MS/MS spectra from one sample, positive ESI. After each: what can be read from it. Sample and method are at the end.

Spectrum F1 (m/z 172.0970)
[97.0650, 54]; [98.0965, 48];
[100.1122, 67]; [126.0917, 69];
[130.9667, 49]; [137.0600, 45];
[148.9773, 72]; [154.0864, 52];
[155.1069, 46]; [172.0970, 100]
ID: Ion formula C8H14NO3+; adduct and structure open. Observed at 0.9 min.
Peaks:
- 97.0650 = C6H9O+ loss of C2H5NO2
- 98.0965 = C6H12N+ loss of C2H2O3
- 100.1122 = C6H14N+ loss of C2O3
- 126.0917 = C7H12NO+ loss of CH2O2
- 137.0600 = C8H9O2+ loss of H2O + NH3
- 154.0864 = C8H12NO2+ loss of H2O
- 172.0970 = C8H14NO3+ precursor

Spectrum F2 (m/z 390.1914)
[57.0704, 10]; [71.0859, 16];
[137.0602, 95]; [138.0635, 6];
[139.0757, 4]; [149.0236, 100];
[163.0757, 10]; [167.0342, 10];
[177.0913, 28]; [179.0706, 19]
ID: Tentatively Tetrahydrocurcumin, COc1cc(CCC(=O)CC(=O)CCc2ccc(O)c(OC)c2)ccc1O or a related isomer (C21H24O6, [M+NH4]+). Likely class: Diarylheptanoids. Observed at 4.0 min.
Possible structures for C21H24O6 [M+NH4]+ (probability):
- Tetrahydrocurcumin, COc1cc(CCC(=O)CC(=O)CCc2ccc(O)c(OC)c2)ccc1O, p=47%
- COc1ccc(CCC(=O)CC(=O)CCc2ccc(O)c(OC)c2)cc1O, p=6%
- 5-hydroxy-1,7-bis(3-hydroxy-4-methoxyphenyl)hept-4-en-3-one, COc1ccc(CCC(=O)C=C(O)CCc2ccc(OC)c(O)c2)cc1O, p=6%
- other, p=41%
Peaks:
- 57.0704 = C4H9+
- 71.0859 = C5H11+
- 137.0602 = C8H9O2+
- 139.0757 = C8H11O2+
- 149.0236 = C8H5O3+
- 163.0757 = C10H11O2+
- 167.0342 = C8H7O4+
- 177.0913 = C11H13O2+
- 179.0706 = C10H11O3+

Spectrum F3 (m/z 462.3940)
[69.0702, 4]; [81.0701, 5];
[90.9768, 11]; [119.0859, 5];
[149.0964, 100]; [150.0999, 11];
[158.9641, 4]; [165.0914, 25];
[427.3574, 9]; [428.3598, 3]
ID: Ion C29H52NO3+, likely [M+NH4]+ of C29H48O3; structure open. Likely class: Prenol lipids. Observed at 7.1 min.
Peaks:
- 81.0701 = C6H9+
- 119.0859 = C9H11+
- 149.0964 = C10H13O+
- 165.0914 = C10H13O2+
- 427.3574 = C29H47O2+ loss of H2O + NH3

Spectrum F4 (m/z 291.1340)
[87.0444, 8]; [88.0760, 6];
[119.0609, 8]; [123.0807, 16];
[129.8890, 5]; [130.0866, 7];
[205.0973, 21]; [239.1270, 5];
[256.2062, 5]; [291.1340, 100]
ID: Ion C15H19N2O4+, likely [M+H]+ of C15H18N2O4; structure open. Observed at 1.6 min.
Peaks:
- 87.0444 = C4H7O2+
- 88.0760 = C4H10NO+
- 119.0609 = C7H7N2+
- 123.0807 = C8H11O+
- 130.0866 = C6H12NO2+
- 205.0973 = C11H13N2O2+ loss of C4H6O2
- 291.1340 = C15H19N2O4+ precursor

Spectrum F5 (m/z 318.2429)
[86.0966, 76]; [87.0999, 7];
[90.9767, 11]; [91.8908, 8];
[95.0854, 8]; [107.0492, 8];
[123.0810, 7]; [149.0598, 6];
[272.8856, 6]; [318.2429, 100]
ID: Ion C20H32NO2+, likely [M+H]+ of C20H31NO2; structure open. Observed at 5.2 min.
Possible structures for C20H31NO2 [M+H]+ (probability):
- 9-(4-hydroxyphenyl)-1-piperidin-1-ylnonan-1-one, O=C(CCCCCCCCc1ccc(O)cc1)N1CCCCC1, p=24%
- other, p=76%
Peaks:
- 86.0966 = C5H12N+
- 95.0854 = C7H11+
- 107.0492 = C7H7O+
- 123.0810 = C8H11O+
- 149.0598 = C9H9O2+
- 318.2429 = C20H32NO2+ precursor

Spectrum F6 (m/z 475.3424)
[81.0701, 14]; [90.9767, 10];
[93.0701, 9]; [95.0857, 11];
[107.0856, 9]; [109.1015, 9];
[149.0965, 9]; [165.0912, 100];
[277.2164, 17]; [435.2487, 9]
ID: Ion formula probably C29H47O5+. Observed at 4.8 min.
Peaks:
- 81.0701 = C6H9+
- 93.0701 = C7H9+
- 95.0857 = C7H11+
- 107.0856 = C8H11+
- 109.1015 = C8H13+
- 149.0965 = C10H13O+
- 165.0912 = C10H13O2+
- 277.2164 = C18H29O2+

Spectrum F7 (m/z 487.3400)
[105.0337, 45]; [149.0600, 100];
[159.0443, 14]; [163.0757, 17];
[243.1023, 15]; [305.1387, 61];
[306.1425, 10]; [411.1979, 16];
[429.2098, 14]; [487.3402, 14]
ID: Unknown. Observed at 5.0 min.

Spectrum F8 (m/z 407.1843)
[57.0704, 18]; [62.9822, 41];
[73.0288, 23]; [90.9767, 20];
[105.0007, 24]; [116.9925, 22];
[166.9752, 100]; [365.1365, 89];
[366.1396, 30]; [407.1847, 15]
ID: Losses from the precursor: C3H6 to 365.1365. Low-mass fragments fit 73.0288 C3H5O2+, 57.0704 C4H9+. Observed at 5.6 min.

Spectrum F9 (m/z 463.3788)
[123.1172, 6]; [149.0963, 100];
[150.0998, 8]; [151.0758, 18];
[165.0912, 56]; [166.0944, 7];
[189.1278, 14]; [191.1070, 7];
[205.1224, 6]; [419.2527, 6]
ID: Ion C29H51O4+, likely [M+H]+ of C29H50O4; structure open. Likely class: Prenol lipids. Observed at 5.9 min.
Possible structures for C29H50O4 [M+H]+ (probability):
- Cc1c(C)c2c(c(C)c1O)CCC(C)(CCCC(C)CCCC(C)(O)CCCC(C)(C)O)O2, p=16%
- CC(=O)C12OC(C)(CCCC(C)CCCC(C)CCCC(C)C)CCC1(O)C(=O)C(C)=C2C, p=16%
- Alpha-Tocospiro A, CC(=O)C1(O)C(C)=C(C)C(=O)C12CCC(C)(CCCC(C)CCCC(C)CCCC(C)C)O2, p=7%
- Cc1c(C)c2c(c(C)c1O)CCC(C)(CCCC(C)CC(O)CC(C)CCCC(C)(C)O)O2, p=4%
- other, p=57%
Peaks:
- 123.1172 = C9H15+
- 149.0963 = C10H13O+
- 151.0758 = C9H11O2+
- 165.0912 = C10H13O2+
- 189.1278 = C13H17O+
- 191.1070 = C12H15O2+
- 205.1224 = C13H17O2+

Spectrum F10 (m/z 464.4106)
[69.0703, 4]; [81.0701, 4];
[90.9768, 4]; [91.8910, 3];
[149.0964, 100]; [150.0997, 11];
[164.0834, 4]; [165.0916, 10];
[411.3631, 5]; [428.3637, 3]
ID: Tentatively Cc1c(C)c2c(c(C)c1O)CCC(C)(CCCC(C)CCCC(C)CCCC(C)(C)O)O2 or a related isomer (C29H50O3, [M+NH4]+). Likely class: Prenol lipids. Observed at 7.0 min.
Possible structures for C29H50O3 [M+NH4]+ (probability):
- Cc1c(C)c2c(c(C)c1O)CCC(C)(CCCC(C)CCCC(C)CCCC(C)(C)O)O2, p=10%
- 13-hydroxy-alpha-tocopherol, Cc1c(C)c2c(c(C)c1O)CCC(C)(CCCC(C)CCCC(C)CCCC(C)CO)O2, p=7%
- Cc1c(C)c2c(c(C)c1O)CCC(C)(CCCC(C)CCCC(C)CCC(O)C(C)C)O2, p=4%
- other, p=79%
Peaks:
- 149.0964 = C10H13O+
- 165.0916 = C10H13O2+
- 411.3631 = C29H47O+ loss of 2 H2O + NH3

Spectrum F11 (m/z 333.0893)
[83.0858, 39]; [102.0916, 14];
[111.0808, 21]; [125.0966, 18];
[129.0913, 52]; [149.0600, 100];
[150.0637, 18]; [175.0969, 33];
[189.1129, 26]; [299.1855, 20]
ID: Low-mass fragments fit 129.0913 C7H13O2+, 125.0966 C8H13O+, 111.0808 C7H11O+, 102.0916 C5H12NO+, 83.0858 C6H11+. Candidate ion formulas, none certain: C16H17N2O4S+ 0.09. Observed at 4.2 min.

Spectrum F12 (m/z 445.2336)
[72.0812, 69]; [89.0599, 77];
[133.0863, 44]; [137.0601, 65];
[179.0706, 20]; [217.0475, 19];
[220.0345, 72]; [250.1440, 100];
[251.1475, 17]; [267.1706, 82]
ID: Tentatively JBIR-94, COc1cc(CCC(=O)NCCCCNC(=O)CCc2ccc(O)c(OC)c2)ccc1O or a related isomer (C24H32N2O6, [M+H]+). Observed at 3.1 min.
Possible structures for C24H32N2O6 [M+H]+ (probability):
- JBIR-94, COc1cc(CCC(=O)NCCCCNC(=O)CCc2ccc(O)c(OC)c2)ccc1O, p=41%
- COc1ccc(CCC(=O)NCCCCNC(=O)CCc2ccc(OC)c(O)c2)cc1O (in silico), p=3%
- other, p=56%
Peaks:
- 72.0812 = C4H10N+
- 137.0601 = C8H9O2+
- 179.0706 = C10H11O3+
- 250.1440 = C14H20NO3+
- 267.1706 = C14H23N2O3+

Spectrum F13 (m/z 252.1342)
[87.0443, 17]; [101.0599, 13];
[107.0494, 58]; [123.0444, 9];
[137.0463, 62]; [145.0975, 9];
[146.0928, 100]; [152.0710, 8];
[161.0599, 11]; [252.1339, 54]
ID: Ion C12H18N3O3+, likely [M+H]+ of C12H17N3O3; structure open. Observed at 0.7 min.
Peaks:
- 87.0443 = C4H7O2+
- 101.0599 = C5H9O2+
- 107.0494 = C7H7O+
- 123.0444 = C7H7O2+
- 145.0975 = C6H13N2O2+
- 146.0928 = C5H12N3O2+
- 152.0710 = C8H10NO2+
- 161.0599 = C10H9O2+ loss of C2H9N3O
- 252.1339 = C12H18N3O3+ precursor

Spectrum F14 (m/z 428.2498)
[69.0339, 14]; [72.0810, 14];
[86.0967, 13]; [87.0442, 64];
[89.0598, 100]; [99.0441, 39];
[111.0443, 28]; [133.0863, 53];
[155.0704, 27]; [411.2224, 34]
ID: Ion C18H38NO10+, likely [M+NH4]+ of C18H34O10; structure open. Observed at 2.4 min.
Possible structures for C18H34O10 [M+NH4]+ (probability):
- OCCOCCOCCOC1COC2C(OCCOCCOCCO)COC12 (in silico), p=15%
- other, p=85%
Peaks:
- 69.0339 = C4H5O+
- 87.0442 = C4H7O2+
- 89.0598 = C4H9O2+
- 99.0441 = C5H7O2+
- 111.0443 = C6H7O2+
- 133.0863 = C6H13O3+
- 155.0704 = C8H11O3+
- 411.2224 = C18H35O10+ loss of NH3

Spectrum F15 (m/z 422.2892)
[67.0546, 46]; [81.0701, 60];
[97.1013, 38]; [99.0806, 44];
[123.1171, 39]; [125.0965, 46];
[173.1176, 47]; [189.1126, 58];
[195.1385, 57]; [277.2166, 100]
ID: Ion C24H40NO5+, likely [M+NH4]+ of C24H36O5; structure open. Likely class: Steroids and steroid derivatives. A better scan would help confirm this. Observed at 3.8 min.
Possible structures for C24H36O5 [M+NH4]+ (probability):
- 3alpha-Hydroxy-1,7-dioxo-5beta-cholan-24-oic Acid, CC(CCC(=O)O)C1CCC2C3C(=O)CC4CC(O)CC(=O)C4(C)C3CCC12C, p=5%
- 3alpha,11-Dihydroxy-12-oxo-5beta-chol-9(11)-en-24-oic Acid, CC(CCC(=O)O)C1CCC2C3CCC4CC(O)CCC4(C)C3=C(O)C(=O)C12C, p=4%
- CC(CC(=O)C(=O)O)C1CCC2C3CCC4CC(O)CCC4(C)C3C(=O)CC12C, p=3%
- 3a-7,12-diketo-cholanic-acid, CC(CCC(=O)O)C1CCC2C3C(=O)CC4CC(O)CCC4(C)C3CC(=O)C12C, p=3%
- other, p=85%
Peaks:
- 67.0546 = C5H7+
- 81.0701 = C6H9+
- 97.1013 = C7H13+
- 99.0806 = C6H11O+
- 123.1171 = C9H15+
- 125.0965 = C8H13O+
- 173.1176 = C9H17O3+
- 189.1126 = C9H17O4+
- 195.1385 = C12H19O2+
- 277.2166 = C18H29O2+

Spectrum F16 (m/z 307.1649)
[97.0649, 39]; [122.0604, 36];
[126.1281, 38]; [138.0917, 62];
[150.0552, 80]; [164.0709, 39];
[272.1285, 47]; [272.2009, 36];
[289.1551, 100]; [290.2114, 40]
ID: Ion formula probably C16H23N2O4+. A better scan would help confirm this. Observed at 3.2 min.
Peaks:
- 97.0649 = C6H9O+
- 122.0604 = C7H8NO+
- 126.1281 = C8H16N+
- 138.0917 = C8H12NO+
- 150.0552 = C8H8NO2+
- 164.0709 = C9H10NO2+
- 272.1285 = C16H18NO3+ loss of H2O + NH3
- 289.1551 = C16H21N2O3+ loss of H2O

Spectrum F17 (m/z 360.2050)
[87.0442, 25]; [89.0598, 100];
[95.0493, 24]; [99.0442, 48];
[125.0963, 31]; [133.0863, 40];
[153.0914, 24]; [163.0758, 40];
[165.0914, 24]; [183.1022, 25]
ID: Low-mass fragments fit 133.0863 C6H13O3+, 125.0963 C8H13O+, 99.0442 C5H7O2+, 95.0493 C6H7O+, 89.0598 C4H9O2+, 87.0442 C4H7O2+. Candidate ion formulas, none certain: C16H31N3O4P+ 0.28. Observed at 2.9 min.

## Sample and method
Species: Homo sapiens
Acquired on: Q Exactive
Study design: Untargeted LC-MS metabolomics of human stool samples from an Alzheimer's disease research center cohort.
Material: stool
Data set: U19 Stanford ADRC Samples
Tags: metabolomics, stool samples
Repository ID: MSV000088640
